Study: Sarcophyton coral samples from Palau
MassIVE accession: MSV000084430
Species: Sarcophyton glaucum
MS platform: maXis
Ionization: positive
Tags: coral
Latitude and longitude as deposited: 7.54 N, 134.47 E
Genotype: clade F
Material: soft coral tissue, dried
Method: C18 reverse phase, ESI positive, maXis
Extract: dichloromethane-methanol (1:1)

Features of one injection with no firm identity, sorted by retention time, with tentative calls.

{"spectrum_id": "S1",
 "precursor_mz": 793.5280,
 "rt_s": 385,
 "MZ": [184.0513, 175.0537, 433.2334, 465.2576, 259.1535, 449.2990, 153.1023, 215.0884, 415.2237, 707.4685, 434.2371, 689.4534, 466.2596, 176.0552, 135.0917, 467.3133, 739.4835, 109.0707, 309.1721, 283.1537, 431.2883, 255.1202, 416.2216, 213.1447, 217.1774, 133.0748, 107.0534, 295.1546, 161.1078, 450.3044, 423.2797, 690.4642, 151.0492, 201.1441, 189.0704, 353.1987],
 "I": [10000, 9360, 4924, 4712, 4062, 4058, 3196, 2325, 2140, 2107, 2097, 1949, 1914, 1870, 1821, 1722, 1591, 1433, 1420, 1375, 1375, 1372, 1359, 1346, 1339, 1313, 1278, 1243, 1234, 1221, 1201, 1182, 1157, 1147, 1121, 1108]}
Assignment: Fragments with one fitting formula: 161.1078 C10H13N2+, 153.1023 C8H13N2O+, 135.0917 C8H11N2+. Formula: undetermined. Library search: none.

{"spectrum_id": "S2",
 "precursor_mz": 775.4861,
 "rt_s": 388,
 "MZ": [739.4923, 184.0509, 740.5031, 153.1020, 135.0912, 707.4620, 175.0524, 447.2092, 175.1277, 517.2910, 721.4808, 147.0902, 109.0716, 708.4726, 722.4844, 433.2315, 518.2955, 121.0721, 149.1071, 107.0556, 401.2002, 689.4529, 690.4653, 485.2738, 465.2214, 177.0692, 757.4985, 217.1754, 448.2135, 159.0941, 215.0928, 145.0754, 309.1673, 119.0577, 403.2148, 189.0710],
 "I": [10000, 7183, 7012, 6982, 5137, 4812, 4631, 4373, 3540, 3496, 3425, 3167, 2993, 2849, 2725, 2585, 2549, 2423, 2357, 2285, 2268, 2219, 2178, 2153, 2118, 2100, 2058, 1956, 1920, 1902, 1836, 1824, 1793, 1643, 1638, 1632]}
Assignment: Fragments with one fitting formula: 153.1020 C8H13N2O+, 149.1071 C9H13N2+, 145.0754 C9H9N2+, 135.0912 C8H11N2+. Formula: undetermined. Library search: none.

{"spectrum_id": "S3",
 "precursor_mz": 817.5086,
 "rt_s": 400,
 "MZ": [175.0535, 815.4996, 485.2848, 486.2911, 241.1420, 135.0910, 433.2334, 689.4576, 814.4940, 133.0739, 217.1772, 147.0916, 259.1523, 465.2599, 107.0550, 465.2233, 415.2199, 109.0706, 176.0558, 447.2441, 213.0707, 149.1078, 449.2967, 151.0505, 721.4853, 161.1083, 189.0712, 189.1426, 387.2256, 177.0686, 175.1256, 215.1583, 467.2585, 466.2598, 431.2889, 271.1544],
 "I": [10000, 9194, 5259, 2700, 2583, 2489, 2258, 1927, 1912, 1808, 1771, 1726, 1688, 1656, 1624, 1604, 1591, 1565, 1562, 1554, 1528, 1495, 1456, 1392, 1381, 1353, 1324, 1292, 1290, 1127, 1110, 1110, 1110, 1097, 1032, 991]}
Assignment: Fragments with one fitting formula: 149.1078 C9H13N2+, 147.0916 C9H11N2+. Formula: undetermined. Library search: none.

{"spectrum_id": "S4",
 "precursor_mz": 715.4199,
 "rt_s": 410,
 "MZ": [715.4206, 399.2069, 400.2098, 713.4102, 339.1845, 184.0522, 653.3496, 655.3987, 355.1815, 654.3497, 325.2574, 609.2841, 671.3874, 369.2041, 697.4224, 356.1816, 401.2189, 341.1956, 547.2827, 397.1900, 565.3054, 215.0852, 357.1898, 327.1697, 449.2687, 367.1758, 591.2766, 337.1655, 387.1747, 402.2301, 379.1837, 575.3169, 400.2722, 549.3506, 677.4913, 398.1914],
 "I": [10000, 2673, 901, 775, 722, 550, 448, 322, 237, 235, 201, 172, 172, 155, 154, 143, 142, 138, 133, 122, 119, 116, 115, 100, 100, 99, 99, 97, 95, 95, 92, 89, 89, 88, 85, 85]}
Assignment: Ion formula probably C42H60NaO8+. Another ion of the same compound would help confirm this.

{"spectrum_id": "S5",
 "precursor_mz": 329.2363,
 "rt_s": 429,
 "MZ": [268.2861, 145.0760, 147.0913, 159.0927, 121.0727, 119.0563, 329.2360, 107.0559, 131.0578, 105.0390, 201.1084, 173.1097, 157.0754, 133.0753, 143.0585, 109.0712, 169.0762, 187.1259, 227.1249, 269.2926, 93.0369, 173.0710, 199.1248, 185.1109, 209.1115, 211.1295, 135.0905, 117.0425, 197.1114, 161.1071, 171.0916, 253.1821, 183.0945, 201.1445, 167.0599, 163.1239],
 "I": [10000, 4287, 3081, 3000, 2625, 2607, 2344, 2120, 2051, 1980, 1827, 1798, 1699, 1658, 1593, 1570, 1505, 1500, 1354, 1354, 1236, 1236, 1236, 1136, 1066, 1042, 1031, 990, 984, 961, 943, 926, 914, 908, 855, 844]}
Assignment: Formula: undetermined. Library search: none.

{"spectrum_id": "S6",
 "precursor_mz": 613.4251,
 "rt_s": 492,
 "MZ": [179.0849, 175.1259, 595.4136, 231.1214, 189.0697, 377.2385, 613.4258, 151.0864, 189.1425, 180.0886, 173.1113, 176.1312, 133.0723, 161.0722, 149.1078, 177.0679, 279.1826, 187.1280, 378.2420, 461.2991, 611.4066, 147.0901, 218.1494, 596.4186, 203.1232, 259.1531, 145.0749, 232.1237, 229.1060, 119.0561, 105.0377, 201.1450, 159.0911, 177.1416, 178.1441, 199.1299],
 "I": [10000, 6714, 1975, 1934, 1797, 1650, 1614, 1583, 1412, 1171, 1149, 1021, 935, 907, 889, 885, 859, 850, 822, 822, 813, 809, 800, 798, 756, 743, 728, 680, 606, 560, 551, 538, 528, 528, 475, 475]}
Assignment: Neutral losses: H2O to 595.4136. Fragments with one fitting formula: 159.0911 C10H11N2+, 151.0864 C8H11N2O+, 149.1078 C9H13N2+. Formula: undetermined. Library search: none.

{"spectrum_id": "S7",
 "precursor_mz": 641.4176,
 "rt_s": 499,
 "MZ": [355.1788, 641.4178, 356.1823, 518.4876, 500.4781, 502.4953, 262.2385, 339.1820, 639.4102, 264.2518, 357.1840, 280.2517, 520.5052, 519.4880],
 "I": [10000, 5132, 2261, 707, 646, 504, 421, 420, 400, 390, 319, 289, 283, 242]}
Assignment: Tentative formulas, best first: C37H57N2O7+ (score 0.10, explains 54%). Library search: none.

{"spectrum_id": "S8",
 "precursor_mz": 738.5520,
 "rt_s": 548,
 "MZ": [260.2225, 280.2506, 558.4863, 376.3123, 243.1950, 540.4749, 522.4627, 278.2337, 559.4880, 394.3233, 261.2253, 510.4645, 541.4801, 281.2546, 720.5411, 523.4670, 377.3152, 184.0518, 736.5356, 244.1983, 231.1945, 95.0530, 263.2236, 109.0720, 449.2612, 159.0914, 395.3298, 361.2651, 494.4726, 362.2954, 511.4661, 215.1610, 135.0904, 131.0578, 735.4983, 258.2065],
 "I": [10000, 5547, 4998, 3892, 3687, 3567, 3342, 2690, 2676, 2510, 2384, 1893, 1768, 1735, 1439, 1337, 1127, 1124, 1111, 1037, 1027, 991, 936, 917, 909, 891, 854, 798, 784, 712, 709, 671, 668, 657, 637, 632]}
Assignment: Neutral losses: H2O to 720.5411, C6H12O6 to 558.4863. Fragments with one fitting formula: 159.0914 C10H11N2+. Formula: undetermined. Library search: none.
